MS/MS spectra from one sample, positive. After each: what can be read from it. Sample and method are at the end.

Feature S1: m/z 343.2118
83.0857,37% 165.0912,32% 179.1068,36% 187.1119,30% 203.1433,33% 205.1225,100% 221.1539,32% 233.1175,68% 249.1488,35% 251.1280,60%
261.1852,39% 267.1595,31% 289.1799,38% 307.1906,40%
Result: C18H31O6+; most likely C18H30O6 as [M+H]+. No structure assigned. Estimated probability 0.89. Eluted at 5.7 min.
Assigned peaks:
  307.1906 = C18H27O4+
  289.1799 = C18H25O3+
  267.1595 = C15H23O4+
  261.1852 = C17H25O2+
  249.1488 = C15H21O3+
  221.1539 = C14H21O2+
  187.1119 = C13H15O+
  179.1068 = C11H15O2+
  165.0912 = C10H13O2+
  83.0857 = C6H11+

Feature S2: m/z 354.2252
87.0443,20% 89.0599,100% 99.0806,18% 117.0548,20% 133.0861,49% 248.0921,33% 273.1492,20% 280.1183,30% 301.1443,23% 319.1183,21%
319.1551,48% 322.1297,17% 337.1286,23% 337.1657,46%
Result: By mass alone: 133.0861 C6H13O3+, 117.0548 C5H9O3+, 99.0806 C6H11O+, 89.0599 C4H9O2+, 87.0443 C4H7O2+. Often a marker: 133.0861 (polyethylene glycol unit), 89.0599 (polyethylene glycol unit); isomers are possible. No confident formula. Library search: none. Eluted at 5.8 min.

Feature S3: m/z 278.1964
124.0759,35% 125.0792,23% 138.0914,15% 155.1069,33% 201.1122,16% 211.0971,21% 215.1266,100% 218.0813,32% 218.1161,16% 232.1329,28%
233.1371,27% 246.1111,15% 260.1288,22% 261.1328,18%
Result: Ion formula C13H28NO5+; adduct and structure open. This scan alone may not settle the call. Eluted at 5.8 min.

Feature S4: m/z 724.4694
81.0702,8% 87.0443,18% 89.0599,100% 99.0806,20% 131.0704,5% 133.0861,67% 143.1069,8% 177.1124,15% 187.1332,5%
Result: C32H70NO16+; most likely C32H66O16 as [M+NH4]+. No structure assigned. Likely class: Organooxygen compounds. Estimated probability 0.80. Eluted at 5.8 min.
Assigned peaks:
  187.1332 = C10H19O3+
  177.1124 = C8H17O4+
  143.1069 = C8H15O2+
  133.0861 = C6H13O3+
  131.0704 = C6H11O3+
  99.0806 = C6H11O+
  89.0599 = C4H9O2+
  87.0443 = C4H7O2+
  81.0702 = C6H9+

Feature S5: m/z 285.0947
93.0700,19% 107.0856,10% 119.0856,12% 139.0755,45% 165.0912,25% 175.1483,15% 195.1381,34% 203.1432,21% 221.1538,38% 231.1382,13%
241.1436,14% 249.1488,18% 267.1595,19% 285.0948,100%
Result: Ion formula C11H18NaO7+; adduct and structure open. This ion alone may not settle the call. Eluted at 5.9 min.

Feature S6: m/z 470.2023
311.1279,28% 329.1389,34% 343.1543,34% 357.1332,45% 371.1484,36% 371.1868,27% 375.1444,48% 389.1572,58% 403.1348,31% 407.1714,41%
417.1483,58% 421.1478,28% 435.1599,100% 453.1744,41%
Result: C22H32NO10+; most likely C22H28O10 as [M+NH4]+. No structure assigned. Estimated probability 0.95. Eluted at 5.9 min.
Assigned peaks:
  453.1744 = C22H29O10+
  407.1714 = C21H27O8+
  375.1444 = C20H23O7+
  371.1484 = C21H23O6+
  357.1332 = C20H21O6+
  343.1543 = C20H23O5+
  329.1389 = C19H21O5+
  311.1279 = C19H19O4+

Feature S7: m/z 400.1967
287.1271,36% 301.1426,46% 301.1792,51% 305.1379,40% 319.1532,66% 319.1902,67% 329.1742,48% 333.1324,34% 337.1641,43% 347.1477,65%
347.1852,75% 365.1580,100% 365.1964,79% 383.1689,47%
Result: C19H30NO8+; most likely C19H26O8 as [M+NH4]+. No structure assigned. Estimated probability 0.98. Eluted at 5.9 min.
Assigned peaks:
  383.1689 = C19H27O8+
  337.1641 = C18H25O6+
  333.1324 = C18H21O6+
  319.1532 = C18H23O5+
  305.1379 = C17H21O5+
  301.1426 = C18H21O4+
  287.1271 = C17H19O4+

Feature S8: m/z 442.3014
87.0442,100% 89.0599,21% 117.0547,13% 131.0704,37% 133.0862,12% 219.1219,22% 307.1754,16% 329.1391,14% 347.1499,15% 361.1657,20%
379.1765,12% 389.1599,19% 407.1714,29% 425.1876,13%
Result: Tentative composition C20H44NO9+. Eluted at 6.1 min.

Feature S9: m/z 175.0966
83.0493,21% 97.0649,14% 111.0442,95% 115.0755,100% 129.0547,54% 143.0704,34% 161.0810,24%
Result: [M+H]+ of C8H14O4, probably Dimethyl adipate, COC(=O)CCCCC(=O)OC. Likely class: Fatty Acyls. Estimated probability 0.75. Eluted at 6.1 min.
Ranked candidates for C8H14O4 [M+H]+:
  0.75 Dimethyl adipate, COC(=O)CCCCC(=O)OC
  0.25 other
Assigned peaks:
  161.0810 = C7H13O4+
  143.0704 = C7H11O3+
  129.0547 = C6H9O3+
  115.0755 = C6H11O2+
  111.0442 = C6H7O2+
  97.0649 = C6H9O+
  83.0493 = C5H7O+

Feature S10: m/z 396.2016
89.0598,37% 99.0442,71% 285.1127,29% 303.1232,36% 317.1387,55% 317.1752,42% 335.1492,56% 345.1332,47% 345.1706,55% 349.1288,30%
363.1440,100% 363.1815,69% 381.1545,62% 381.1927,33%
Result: C20H30NO7+; most likely C20H26O7 as [M+NH4]+. No structure assigned. Estimated probability 0.85. Eluted at 6.1 min.
Assigned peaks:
  335.1492 = C18H23O6+
  317.1752 = C19H25O4+
  317.1387 = C18H21O5+
  303.1232 = C17H19O5+
  285.1127 = C17H17O4+
  99.0442 = C5H7O2+
  89.0598 = C4H9O2+

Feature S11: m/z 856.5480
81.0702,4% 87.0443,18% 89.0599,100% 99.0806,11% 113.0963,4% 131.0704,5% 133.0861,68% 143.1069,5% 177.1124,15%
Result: Tentative composition C38H82NO19+. Likely class: Organooxygen compounds. Estimated probability 0.66. Eluted at 6.1 min.
Ranked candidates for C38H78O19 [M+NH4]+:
  0.08 CCC(CO)(COCCOCCOCCOCCOCCOCCOCCOCCO)COCCOCCOCCOCCOCCOCCOCCOCCO (in silico)
  0.04 OCCOCCOCCOCCOCCOCCOCCOCCOCCCCOCCOCCOCCOCCOCCOCCOCCOCCOCCO
  0.88 other
Assigned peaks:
  177.1124 = C8H17O4+
  143.1069 = C8H15O2+
  133.0861 = C6H13O3+
  131.0704 = C6H11O3+
  113.0963 = C7H13O+
  99.0806 = C6H11O+
  89.0599 = C4H9O2+
  87.0443 = C4H7O2+
  81.0702 = C6H9+

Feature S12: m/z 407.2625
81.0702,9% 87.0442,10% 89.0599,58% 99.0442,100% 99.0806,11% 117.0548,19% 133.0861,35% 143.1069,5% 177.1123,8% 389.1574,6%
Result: By mass alone: 133.0861 C6H13O3+, 117.0548 C5H9O3+, 99.0806 C6H11O+, 99.0442 C5H7O2+, 89.0599 C4H9O2+, 87.0442 C4H7O2+, 81.0702 C6H9+. Often a marker: 133.0861 (polyethylene glycol unit), 89.0599 (polyethylene glycol unit); isomers are possible. Formula candidates: C20H39O8+ 0.21. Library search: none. Eluted at 6.2 min.

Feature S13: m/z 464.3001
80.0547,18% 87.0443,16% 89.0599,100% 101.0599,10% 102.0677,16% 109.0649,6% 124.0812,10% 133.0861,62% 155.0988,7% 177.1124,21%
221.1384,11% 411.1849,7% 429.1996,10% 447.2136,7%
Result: By mass alone: 133.0861 C6H13O3+, 109.0649 C7H9O+, 101.0599 C5H9O2+, 89.0599 C4H9O2+, 87.0443 C4H7O2+. Often a marker: 133.0861 (polyethylene glycol unit), 89.0599 (polyethylene glycol unit); isomers are possible. Formula candidates: C26H42NO6+ 0.18. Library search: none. Eluted at 6.2 min.

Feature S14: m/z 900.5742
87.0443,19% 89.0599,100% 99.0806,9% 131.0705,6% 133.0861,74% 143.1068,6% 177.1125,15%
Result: Tentative composition C40H86NO20+. Estimated probability 0.51. Eluted at 6.2 min.
Assigned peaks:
  177.1125 = C8H17O4+
  143.1068 = C8H15O2+
  133.0861 = C6H13O3+
  131.0705 = C6H11O3+
  99.0806 = C6H11O+
  89.0599 = C4H9O2+
  87.0443 = C4H7O2+

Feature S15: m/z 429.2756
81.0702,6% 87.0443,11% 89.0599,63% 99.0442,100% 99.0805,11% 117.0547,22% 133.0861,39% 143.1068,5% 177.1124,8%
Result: By mass alone: 133.0861 C6H13O3+, 117.0547 C5H9O3+, 99.0805 C6H11O+, 99.0442 C5H7O2+, 89.0599 C4H9O2+, 87.0443 C4H7O2+, 81.0702 C6H9+. Often a marker: 133.0861 (polyethylene glycol unit), 89.0599 (polyethylene glycol unit); isomers are possible. No confident formula. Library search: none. Eluted at 6.2 min.

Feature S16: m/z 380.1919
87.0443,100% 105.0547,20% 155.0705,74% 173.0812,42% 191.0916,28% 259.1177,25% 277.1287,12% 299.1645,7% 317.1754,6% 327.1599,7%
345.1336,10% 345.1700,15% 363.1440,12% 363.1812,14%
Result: [M+NH4]+ of C16H26O9; best candidate, uncertain: CC(O)CC(=O)OC(C)CC(=O)OC(C)CC(=O)OC(C)CC(=O)O. Likely class: Carboxylic acids and derivatives. Estimated probability 0.70. Eluted at 6.3 min.
Ranked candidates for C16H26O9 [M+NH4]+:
  0.70 CC(O)CC(=O)OC(C)CC(=O)OC(C)CC(=O)OC(C)CC(=O)O
  0.30 other
Assigned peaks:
  277.1287 = C12H21O7+
  259.1177 = C12H19O6+
  191.0916 = C8H15O5+
  173.0812 = C8H13O4+
  155.0705 = C8H11O3+
  105.0547 = C4H9O3+
  87.0443 = C4H7O2+

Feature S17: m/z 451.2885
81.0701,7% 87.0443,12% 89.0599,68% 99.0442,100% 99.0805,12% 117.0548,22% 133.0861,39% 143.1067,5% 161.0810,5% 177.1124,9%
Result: By mass alone: 133.0861 C6H13O3+, 117.0548 C5H9O3+, 99.0805 C6H11O+, 99.0442 C5H7O2+, 89.0599 C4H9O2+, 87.0443 C4H7O2+, 81.0701 C6H9+. Often a marker: 133.0861 (polyethylene glycol unit), 89.0599 (polyethylene glycol unit); isomers are possible. Formula candidates: C22H43O9+ 0.11. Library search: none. Eluted at 6.3 min.

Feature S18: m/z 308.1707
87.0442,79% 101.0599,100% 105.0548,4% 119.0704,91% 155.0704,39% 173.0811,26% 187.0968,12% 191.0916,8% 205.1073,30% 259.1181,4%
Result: [M+NH4]+ of C13H22O7; best candidate, uncertain: COC(=O)CC(C)OC(=O)CC(C)OC(=O)CC(C)O. Likely class: Carboxylic acids and derivatives. Estimated probability 0.51. Eluted at 6.3 min.
Ranked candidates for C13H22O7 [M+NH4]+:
  0.51 COC(=O)CC(C)OC(=O)CC(C)OC(=O)CC(C)O
  0.49 other
Assigned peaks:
  259.1181 = C12H19O6+
  205.1073 = C9H17O5+
  191.0916 = C8H15O5+
  187.0968 = C9H15O4+
  173.0811 = C8H13O4+
  155.0704 = C8H11O3+
  119.0704 = C5H11O3+
  105.0548 = C4H9O3+
  101.0599 = C5H9O2+
  87.0442 = C4H7O2+

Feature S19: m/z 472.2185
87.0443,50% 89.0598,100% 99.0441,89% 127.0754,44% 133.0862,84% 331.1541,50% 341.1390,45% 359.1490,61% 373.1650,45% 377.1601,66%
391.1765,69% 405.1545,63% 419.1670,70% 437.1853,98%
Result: C22H34NO10+; most likely C22H30O10 as [M+NH4]+. No structure assigned. Estimated probability 0.85. Eluted at 6.3 min.
Assigned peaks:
  405.1545 = C21H25O8+
  391.1765 = C21H27O7+
  377.1601 = C20H25O7+
  373.1650 = C21H25O6+
  359.1490 = C20H23O6+
  341.1390 = C20H21O5+
  331.1541 = C19H23O5+
  133.0862 = C6H13O3+
  127.0754 = C7H11O2+
  99.0441 = C5H7O2+
  89.0598 = C4H9O2+
  87.0443 = C4H7O2+

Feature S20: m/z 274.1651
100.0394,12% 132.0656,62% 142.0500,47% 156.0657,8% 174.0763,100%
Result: Tentative composition C13H24NO5+. Likely class: Carboxylic acids and derivatives. Estimated probability 0.83. Eluted at 6.4 min.
Assigned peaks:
  174.0763 = C7H12NO4+
  156.0657 = C7H10NO3+
  142.0500 = C6H8NO3+
  132.0656 = C5H10NO3+
  100.0394 = C4H6NO2+

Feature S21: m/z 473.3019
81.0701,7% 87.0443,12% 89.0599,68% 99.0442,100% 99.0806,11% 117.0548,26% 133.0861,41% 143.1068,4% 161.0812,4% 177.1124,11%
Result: By mass alone: 133.0861 C6H13O3+, 117.0548 C5H9O3+, 99.0806 C6H11O+, 99.0442 C5H7O2+, 89.0599 C4H9O2+, 87.0443 C4H7O2+, 81.0701 C6H9+. Often a marker: 133.0861 (polyethylene glycol unit), 89.0599 (polyethylene glycol unit); isomers are possible. Formula candidates: C25H46O6P+ 0.31. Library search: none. Eluted at 6.4 min.

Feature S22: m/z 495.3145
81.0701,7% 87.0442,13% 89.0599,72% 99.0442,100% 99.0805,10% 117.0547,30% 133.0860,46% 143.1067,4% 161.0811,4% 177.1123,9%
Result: By mass alone: 133.0860 C6H13O3+, 117.0547 C5H9O3+, 99.0805 C6H11O+, 99.0442 C5H7O2+, 89.0599 C4H9O2+, 87.0442 C4H7O2+, 81.0701 C6H9+. Often a marker: 133.0860 (polyethylene glycol unit), 89.0599 (polyethylene glycol unit); isomers are possible. Formula candidates: C24H47O10+ 0.10. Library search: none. Eluted at 6.4 min.

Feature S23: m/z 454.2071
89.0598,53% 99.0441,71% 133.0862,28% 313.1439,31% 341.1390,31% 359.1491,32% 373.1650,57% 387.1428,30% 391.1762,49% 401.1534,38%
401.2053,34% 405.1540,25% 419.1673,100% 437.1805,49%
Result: Ion formula C22H32NO9+; adduct and structure open. Estimated probability 1.00. Eluted at 6.5 min.
Assigned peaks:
  437.1805 = C22H29O9+
  405.1540 = C21H25O8+
  401.2053 = C19H31NO8+•
  391.1762 = C21H27O7+
  387.1428 = C21H23O7+
  373.1650 = C21H25O6+
  359.1491 = C20H23O6+
  341.1390 = C20H21O5+
  313.1439 = C19H21O4+
  133.0862 = C6H13O3+
  99.0441 = C5H7O2+
  89.0598 = C4H9O2+

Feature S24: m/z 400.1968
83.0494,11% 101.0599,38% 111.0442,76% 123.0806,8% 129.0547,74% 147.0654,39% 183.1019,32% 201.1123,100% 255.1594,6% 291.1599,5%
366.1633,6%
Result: C19H30NO8+; most likely C19H26O8 as [M+NH4]+. No structure assigned. Estimated probability 0.84. Eluted at 6.6 min.
Assigned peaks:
  291.1599 = C17H23O4+
  255.1594 = C14H23O4+
  201.1123 = C10H17O4+
  183.1019 = C10H15O3+
  147.0654 = C6H11O4+
  129.0547 = C6H9O3+
  123.0806 = C8H11O+
  111.0442 = C6H7O2+
  101.0599 = C5H9O2+
  83.0494 = C5H7O+

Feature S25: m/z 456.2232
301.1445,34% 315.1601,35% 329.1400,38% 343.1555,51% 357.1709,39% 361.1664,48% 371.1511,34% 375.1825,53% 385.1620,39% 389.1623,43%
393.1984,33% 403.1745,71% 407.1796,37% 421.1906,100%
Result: Ion formula C22H34NO9+; adduct and structure open. Estimated probability 1.00. Eluted at 6.6 min.
Assigned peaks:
  403.1745 = C22H27O7+
  361.1664 = C20H25O6+
  357.1709 = C21H25O5+
  343.1555 = C20H23O5+
  329.1400 = C19H21O5+
  315.1601 = C19H23O4+

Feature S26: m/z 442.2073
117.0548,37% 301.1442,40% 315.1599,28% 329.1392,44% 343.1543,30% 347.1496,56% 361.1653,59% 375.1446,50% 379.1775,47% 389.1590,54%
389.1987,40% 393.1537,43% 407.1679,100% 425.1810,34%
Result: C21H32NO9+; most likely C21H28O9 as [M+NH4]+. No structure assigned. Estimated probability 0.94. Eluted at 6.6 min.
Assigned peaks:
  425.1810 = C21H29O9+
  393.1537 = C20H25O8+
  389.1590 = C21H25O7+
  375.1446 = C20H23O7+
  361.1653 = C20H25O6+
  347.1496 = C19H23O6+
  343.1543 = C20H23O5+
  329.1392 = C19H21O5+
  315.1599 = C19H23O4+
  301.1442 = C18H21O4+
  117.0548 = C5H9O3+

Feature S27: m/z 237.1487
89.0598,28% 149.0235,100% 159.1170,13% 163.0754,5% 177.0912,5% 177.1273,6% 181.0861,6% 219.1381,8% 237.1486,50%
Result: C14H21O3+; most likely C14H20O3 as [M+H]+. No structure assigned. Much of the strong signal is not assigned to this ion. Eluted at 6.7 min.

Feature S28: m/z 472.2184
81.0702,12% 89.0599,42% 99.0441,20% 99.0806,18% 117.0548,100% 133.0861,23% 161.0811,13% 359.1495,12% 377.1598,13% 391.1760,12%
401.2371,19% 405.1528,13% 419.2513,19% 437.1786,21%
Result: C22H34NO10+; most likely C22H30O10 as [M+NH4]+. No structure assigned. This scan alone may not settle the call. Estimated probability 0.89. Eluted at 6.8 min.
Assigned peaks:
  391.1760 = C21H27O7+
  377.1598 = C20H25O7+
  359.1495 = C20H23O6+
  161.0811 = C7H13O4+
  133.0861 = C6H13O3+
  117.0548 = C5H9O3+
  99.0806 = C6H11O+
  99.0441 = C5H7O2+
  89.0599 = C4H9O2+
  81.0702 = C6H9+

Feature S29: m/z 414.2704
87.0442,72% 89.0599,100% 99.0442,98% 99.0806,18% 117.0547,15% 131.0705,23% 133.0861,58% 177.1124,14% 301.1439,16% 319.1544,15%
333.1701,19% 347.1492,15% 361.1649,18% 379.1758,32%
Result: Tentative composition C18H40NO9+. Estimated probability 0.67. Eluted at 6.8 min.
Assigned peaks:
  177.1124 = C8H17O4+
  133.0861 = C6H13O3+
  131.0705 = C6H11O3+
  117.0547 = C5H9O3+
  99.0806 = C6H11O+
  99.0442 = C5H7O2+
  89.0599 = C4H9O2+
  87.0442 = C4H7O2+

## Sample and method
Source given for the study: environmental samples
Instrument: Q Exactive
Study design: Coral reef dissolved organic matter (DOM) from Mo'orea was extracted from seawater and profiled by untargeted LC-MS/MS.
Method: Q Exactive LC-MS/MS, PPL extract
Material: seawater DOM (PPL extract)
Setting: coral reef, Mo'orea
Dataset: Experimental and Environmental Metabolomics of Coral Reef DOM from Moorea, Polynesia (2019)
